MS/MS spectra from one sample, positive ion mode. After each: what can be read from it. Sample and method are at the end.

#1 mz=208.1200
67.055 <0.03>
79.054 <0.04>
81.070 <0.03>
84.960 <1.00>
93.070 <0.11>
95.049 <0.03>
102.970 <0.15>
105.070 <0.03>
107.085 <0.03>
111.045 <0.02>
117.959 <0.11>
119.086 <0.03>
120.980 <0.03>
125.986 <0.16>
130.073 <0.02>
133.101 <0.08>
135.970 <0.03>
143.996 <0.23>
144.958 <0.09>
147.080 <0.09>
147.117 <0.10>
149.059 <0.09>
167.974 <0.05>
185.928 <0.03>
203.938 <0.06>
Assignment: Small ions: 133.101 C10H13+. It comes off at 4.4 min.

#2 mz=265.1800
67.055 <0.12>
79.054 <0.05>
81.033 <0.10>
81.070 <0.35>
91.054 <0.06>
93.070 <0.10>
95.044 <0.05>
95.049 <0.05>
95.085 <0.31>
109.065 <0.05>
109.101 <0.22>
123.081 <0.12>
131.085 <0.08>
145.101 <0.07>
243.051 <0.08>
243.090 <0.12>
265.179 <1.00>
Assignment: Best ion formula, uncertain: C16H25O3+. It comes off at 5.3 min.

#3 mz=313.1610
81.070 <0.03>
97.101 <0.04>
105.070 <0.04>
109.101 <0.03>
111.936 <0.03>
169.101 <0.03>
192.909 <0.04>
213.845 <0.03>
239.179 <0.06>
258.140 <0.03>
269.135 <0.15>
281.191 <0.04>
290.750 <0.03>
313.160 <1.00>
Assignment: Ranked ion formulas (unconfirmed): C20H25OS+, score 0.80. Small ions: 105.070 C8H9+, 97.101 C7H13+, 81.070 C6H9+. It comes off at 5.4 min.

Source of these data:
Organism or sample type: Mus musculus
Mass spectrometer: Q Exactive
Extract: methanol-water (1:1)
Sex: female
Method: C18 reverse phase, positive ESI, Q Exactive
Material: ovary
Project: ABX 3D Mouse Plates 17-21
Keywords: Antibiotics, mouse models
